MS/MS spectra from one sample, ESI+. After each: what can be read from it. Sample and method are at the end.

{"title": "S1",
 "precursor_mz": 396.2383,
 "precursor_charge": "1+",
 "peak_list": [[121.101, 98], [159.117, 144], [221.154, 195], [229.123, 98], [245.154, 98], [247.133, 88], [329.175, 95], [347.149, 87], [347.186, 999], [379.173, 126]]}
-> Fragments with one fitting formula: 159.117 C12H15+, 121.101 C9H13+. It comes off at 517 s.

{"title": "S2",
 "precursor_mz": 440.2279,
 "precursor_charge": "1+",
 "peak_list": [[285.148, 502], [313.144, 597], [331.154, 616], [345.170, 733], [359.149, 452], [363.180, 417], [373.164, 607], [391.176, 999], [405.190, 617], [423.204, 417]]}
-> Unassigned. It comes off at 530 s.

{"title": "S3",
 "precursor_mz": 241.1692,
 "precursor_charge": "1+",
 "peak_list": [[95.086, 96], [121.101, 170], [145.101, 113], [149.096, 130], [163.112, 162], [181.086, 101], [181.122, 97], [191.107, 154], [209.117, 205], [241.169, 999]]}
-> Fragments with one fitting formula: 145.101 C11H13+, 121.101 C9H13+, 95.086 C7H11+. It comes off at 512 s.

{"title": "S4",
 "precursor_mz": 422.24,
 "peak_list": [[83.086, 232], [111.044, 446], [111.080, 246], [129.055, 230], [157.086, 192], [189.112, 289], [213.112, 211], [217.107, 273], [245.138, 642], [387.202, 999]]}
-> Fragments with one fitting formula: 157.086 C8H13O3+, 129.055 C6H9O3+, 111.080 C7H11O+, 111.044 C6H7O2+, 83.086 C6H11+. It comes off at 519 s.

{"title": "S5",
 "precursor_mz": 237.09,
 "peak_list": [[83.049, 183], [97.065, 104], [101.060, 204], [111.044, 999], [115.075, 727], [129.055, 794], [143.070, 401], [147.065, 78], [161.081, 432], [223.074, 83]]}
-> Fragments with one fitting formula: 161.081 C7H13O4+, 147.065 C6H11O4+, 143.070 C7H11O3+, 129.055 C6H9O3+, 115.075 C6H11O2+, 111.044 C6H7O2+, 101.060 C5H9O2+, 97.065 C6H9O+, 83.049 C5H7O+. It comes off at 522 s.

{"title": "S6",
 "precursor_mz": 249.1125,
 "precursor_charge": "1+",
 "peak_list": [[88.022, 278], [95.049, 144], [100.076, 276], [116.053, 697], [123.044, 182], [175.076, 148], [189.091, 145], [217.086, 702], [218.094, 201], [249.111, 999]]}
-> Fragments with one fitting formula: 123.044 C7H7O2+, 100.076 C5H10NO+, 95.049 C6H7O+. It comes off at 531 s.

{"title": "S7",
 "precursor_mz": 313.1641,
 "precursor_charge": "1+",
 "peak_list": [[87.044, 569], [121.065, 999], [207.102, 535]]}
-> Fragments with one fitting formula: 121.065 C8H9O+, 87.044 C4H7O2+. It comes off at 528 s.

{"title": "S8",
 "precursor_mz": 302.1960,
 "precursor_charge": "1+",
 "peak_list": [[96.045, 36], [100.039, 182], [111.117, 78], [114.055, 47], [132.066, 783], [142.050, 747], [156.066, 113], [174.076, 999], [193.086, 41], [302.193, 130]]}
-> Fragments with one fitting formula: 174.076 C7H12NO4+, 156.066 C7H10NO3+, 142.050 C6H8NO3+, 132.066 C5H10NO3+, 111.117 C8H15+, 100.039 C4H6NO2+. It comes off at 513 s.

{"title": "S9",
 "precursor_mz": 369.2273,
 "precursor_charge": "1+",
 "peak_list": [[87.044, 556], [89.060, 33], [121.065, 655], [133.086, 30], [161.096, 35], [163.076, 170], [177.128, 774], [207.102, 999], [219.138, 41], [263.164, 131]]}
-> Fragments with one fitting formula: 121.065 C8H9O+, 87.044 C4H7O2+. It comes off at 528 s.

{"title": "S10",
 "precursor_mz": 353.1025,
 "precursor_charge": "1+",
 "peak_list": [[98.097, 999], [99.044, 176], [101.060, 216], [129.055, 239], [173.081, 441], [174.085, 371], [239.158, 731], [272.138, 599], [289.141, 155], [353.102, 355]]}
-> Fragments with one fitting formula: 129.055 C6H9O3+, 101.060 C5H9O2+, 99.044 C5H7O2+, 98.097 C6H12N+. It comes off at 520 s.

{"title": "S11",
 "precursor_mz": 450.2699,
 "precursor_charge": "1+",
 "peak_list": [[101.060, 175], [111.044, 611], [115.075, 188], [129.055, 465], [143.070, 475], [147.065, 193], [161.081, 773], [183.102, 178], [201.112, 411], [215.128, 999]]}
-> Fragments with one fitting formula: 161.081 C7H13O4+, 147.065 C6H11O4+, 143.070 C7H11O3+, 129.055 C6H9O3+, 115.075 C6H11O2+, 111.044 C6H7O2+, 101.060 C5H9O2+. It comes off at 526 s.

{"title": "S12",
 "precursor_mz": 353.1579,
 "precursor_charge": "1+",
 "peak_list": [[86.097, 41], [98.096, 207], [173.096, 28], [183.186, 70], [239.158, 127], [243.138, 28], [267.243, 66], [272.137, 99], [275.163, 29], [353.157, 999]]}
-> Fragments with one fitting formula: 98.096 C6H12N+, 86.097 C5H12N+. It comes off at 516 s.

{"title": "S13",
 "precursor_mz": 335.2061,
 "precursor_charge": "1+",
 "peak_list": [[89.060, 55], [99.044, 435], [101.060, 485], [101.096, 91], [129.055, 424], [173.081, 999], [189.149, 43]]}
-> Fragments with one fitting formula: 173.081 C8H13O4+, 129.055 C6H9O3+, 101.096 C6H13O+, 101.060 C5H9O2+, 99.044 C5H7O2+, 89.060 C4H9O2+. It comes off at 523 s.

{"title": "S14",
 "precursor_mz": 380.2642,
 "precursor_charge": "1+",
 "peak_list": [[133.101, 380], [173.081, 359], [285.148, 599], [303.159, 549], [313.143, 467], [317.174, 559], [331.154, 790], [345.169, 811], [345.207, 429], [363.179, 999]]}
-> Fragments with one fitting formula: 173.081 C8H13O4+, 133.101 C10H13+. It comes off at 524 s.

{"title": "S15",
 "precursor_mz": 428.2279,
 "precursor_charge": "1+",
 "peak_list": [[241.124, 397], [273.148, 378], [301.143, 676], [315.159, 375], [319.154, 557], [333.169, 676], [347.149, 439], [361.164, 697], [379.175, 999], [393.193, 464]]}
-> No confident match or formula. It comes off at 526 s.

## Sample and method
Source given for the study: environmental samples
MS platform: Q Exactive
Setting: coral reef, Moorea
Material: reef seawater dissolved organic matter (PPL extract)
Extract: solid-phase extraction (PPL)
Data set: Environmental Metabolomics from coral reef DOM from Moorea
